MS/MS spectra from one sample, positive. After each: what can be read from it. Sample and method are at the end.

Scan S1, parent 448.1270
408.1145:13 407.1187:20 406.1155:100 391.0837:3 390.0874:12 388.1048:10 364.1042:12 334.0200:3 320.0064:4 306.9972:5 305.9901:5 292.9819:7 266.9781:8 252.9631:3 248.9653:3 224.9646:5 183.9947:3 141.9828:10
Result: Neutral losses: C2H2O to 406.1155, C2H4O2 to 388.1048. RT = 751 s

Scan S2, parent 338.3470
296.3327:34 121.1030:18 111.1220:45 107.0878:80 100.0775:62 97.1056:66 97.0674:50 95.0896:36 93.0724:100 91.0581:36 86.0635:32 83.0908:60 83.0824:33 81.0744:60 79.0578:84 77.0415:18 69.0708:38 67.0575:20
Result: Fragments with one fitting formula: 69.0708 C5H9+. RT = 683 s

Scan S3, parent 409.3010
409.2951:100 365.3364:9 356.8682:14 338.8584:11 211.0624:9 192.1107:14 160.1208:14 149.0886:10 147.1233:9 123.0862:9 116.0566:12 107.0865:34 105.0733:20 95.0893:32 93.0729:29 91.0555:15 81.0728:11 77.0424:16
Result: Fragments with one fitting formula: 107.0865 C8H11+, 91.0555 C7H7+. Often a marker: 91.0555 (benzyl or tropylium); isomers are possible. RT = 709 s

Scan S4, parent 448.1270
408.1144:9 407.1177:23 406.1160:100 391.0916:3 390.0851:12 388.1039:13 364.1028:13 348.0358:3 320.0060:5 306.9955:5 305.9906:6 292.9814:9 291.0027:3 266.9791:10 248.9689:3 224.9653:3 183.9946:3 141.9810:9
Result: Neutral losses: C2H2O to 406.1160, C2H4O2 to 388.1039. RT = 749 s

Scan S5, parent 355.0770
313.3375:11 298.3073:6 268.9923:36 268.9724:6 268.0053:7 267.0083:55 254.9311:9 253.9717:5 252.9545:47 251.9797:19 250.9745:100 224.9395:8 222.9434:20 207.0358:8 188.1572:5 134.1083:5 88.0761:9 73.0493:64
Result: Likely inorganic or metal-containing ion. (p = 0.80). RT = 778 s

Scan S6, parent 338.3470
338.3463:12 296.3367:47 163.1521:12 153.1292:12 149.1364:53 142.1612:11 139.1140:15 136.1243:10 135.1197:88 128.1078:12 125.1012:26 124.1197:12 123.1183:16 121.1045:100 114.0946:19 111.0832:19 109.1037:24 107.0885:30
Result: Likely formula C22H43NO ([M+H]+, ion C22H44NO+). Some main peaks are unassigned, so the spectrum may be mixed. RT = 778 s

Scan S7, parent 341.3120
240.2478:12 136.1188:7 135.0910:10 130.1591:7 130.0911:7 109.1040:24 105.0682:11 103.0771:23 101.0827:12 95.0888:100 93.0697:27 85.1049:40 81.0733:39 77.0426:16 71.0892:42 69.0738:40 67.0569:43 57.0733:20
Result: Fragments with one fitting formula: 101.0827 C3H9N4+. RT = 684 s

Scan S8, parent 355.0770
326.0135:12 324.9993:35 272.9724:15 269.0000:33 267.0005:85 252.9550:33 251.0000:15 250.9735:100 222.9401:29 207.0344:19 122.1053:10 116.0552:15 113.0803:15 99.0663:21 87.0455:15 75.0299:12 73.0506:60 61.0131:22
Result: Likely inorganic or metal-containing ion. This scan alone may not settle the call. (p = 0.78). RT = 734 s

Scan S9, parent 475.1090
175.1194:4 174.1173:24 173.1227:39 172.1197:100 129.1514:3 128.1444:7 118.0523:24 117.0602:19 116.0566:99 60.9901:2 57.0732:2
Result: Fragments with one fitting formula: 172.1197 C6H14N5O+, 128.1444 C8H18N+. RT = 721 s

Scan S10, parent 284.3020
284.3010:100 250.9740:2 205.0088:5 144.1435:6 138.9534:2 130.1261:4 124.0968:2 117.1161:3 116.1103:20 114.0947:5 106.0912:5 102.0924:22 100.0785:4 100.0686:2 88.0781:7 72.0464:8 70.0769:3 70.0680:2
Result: No confident match or formula. RT = 694 s

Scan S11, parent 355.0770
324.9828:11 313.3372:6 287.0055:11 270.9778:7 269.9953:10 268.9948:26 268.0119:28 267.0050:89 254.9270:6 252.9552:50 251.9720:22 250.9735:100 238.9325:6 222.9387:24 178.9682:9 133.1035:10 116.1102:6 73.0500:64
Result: Likely inorganic or metal-containing ion. (p = 0.80). RT = 778 s

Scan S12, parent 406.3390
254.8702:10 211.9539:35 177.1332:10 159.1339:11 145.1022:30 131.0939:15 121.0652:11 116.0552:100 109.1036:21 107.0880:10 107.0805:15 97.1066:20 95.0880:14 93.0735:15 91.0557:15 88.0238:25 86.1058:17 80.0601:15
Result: Fragments with one fitting formula: 145.1022 C11H13+. RT = 699 s

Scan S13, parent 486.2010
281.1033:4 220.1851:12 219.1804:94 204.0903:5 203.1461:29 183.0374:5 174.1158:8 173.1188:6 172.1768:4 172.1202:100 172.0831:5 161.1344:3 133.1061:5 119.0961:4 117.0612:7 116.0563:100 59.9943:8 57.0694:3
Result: Fragments with one fitting formula: 173.1188 C9H17O3+, 172.1202 C6H14N5O+. RT = 748 s

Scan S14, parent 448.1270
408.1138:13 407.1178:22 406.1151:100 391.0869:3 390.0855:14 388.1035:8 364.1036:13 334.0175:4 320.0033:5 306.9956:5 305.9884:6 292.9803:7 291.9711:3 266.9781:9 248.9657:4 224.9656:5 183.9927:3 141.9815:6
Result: Neutral losses: C2H2O to 406.1151. Candidate ion formulas, none certain: C19H23NNaO10+ (score 0.09, explains 70%). RT = 759 s

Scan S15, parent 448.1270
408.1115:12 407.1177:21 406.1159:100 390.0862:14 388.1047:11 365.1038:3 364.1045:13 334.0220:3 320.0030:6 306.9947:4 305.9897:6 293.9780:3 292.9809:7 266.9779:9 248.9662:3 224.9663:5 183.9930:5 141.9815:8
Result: Neutral losses: C2H2O to 406.1159, C2H4O2 to 388.1047. RT = 746 s

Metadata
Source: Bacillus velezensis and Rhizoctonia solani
Mass spectrometer: Xevo G2 Q-Tof
Preparation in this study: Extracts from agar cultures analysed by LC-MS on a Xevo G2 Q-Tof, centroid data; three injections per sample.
Sample: setting: co-culture zone, B. velezensis side; treatment: co-culture with R. solani
Study: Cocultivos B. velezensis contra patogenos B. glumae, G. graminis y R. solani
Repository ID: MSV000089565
